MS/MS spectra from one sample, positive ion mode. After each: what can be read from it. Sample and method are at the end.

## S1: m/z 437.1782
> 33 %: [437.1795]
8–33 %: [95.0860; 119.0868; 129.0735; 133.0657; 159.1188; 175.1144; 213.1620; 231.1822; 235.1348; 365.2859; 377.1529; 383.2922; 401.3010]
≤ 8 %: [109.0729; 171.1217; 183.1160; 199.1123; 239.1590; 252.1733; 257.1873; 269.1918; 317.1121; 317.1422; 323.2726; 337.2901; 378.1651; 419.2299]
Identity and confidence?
Best ion formula, uncertain: C20H30NaO9+. A better scan would help confirm this. RT 212 s.

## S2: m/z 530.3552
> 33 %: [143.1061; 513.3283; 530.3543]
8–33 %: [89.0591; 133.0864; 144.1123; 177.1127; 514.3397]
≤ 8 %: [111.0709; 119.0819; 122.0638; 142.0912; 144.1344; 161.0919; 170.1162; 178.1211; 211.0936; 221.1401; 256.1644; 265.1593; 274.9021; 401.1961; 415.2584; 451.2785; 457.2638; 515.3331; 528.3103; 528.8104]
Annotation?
Losses from the precursor: NH3 to 513.3283. Assigned ions: 513.3283 C24H49O11+, 143.1061 C8H15O2+. [M+NH4]+ of C24H48O11; best candidate, uncertain: CCCCCC(=O)OCCOCCOCCOCCOCCOCCOCCOCCOCCO. Class: Fatty Acyls. Estimated probability 0.67. RT 215 s.
Ranked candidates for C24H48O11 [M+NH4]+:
CCCCCC(=O)OCCOCCOCCOCCOCCOCCOCCOCCOCCO 0.67
none of these 0.33

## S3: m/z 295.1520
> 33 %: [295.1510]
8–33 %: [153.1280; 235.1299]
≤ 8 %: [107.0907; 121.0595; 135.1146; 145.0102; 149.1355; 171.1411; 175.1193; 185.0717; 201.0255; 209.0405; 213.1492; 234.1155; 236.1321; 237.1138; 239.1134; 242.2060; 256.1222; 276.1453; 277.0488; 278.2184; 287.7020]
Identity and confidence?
Losses from the precursor: C2H4O2 to 235.1299. Best ion formula, uncertain: C14H24NaO5+. RT 218 s.

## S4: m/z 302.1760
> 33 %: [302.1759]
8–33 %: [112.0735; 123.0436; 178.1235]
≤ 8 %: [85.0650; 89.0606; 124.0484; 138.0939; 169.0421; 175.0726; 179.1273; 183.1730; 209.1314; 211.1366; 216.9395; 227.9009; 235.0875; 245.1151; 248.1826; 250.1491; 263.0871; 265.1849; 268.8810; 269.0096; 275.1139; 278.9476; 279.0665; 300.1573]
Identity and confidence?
Best ion formula, uncertain: C18H24NO3+. A better scan would help confirm this. RT 215 s.

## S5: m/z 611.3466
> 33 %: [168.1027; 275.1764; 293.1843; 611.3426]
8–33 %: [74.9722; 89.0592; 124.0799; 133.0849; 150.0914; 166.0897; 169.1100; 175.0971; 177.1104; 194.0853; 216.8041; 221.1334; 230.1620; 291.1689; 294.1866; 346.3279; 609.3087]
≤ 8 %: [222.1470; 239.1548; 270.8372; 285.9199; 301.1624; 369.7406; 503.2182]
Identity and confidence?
Ion C33H47N4O7+, likely [M+H]+ of C33H46N4O7; structure open. Class: Tetrapyrroles and derivatives. A better scan would help confirm this. Estimated probability 0.87. RT 213 s.

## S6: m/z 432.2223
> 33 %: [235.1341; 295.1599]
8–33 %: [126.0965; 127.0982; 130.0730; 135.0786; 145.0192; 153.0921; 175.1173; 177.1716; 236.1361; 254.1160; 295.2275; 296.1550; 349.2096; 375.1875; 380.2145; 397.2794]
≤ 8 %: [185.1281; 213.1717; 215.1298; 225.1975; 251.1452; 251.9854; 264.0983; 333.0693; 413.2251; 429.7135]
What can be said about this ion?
Best ion formula, uncertain: C20H34NO9+. This ion alone may not settle the call. RT 213 s.

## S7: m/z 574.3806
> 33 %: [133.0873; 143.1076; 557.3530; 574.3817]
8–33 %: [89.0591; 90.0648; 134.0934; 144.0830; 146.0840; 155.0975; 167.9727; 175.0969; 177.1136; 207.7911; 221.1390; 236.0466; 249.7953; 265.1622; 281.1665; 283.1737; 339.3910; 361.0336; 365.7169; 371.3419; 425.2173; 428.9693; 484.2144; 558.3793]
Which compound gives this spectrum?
Losses from the precursor: NH3 to 557.3530. Assigned ions: 557.3530 C26H53O12+, 283.1737 C12H27O7+, 221.1390 C10H21O5+, 175.0969 C8H15O4+, 89.0591 C4H9O2+. Best ion formula, uncertain: C26H56NO12+. RT 218 s.

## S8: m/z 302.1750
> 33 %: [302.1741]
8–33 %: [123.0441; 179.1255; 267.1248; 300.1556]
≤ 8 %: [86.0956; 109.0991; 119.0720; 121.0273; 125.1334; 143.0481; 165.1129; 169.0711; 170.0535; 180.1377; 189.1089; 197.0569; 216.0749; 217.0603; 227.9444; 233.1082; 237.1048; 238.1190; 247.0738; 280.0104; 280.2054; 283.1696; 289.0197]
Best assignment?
Ion C18H24NO3+, likely [M+H]+ of C18H23NO3; structure open. RT 213 s.

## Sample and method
Sample origin: Homo sapiens
Instrument: maXis
Study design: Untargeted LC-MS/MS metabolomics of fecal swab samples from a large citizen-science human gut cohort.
Material: feces
Clinical group: unhealthy (not otherwise specified)
Extract: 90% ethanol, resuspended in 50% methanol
Dataset: AmericanGut3K dataset
Tags: Fecal
Repository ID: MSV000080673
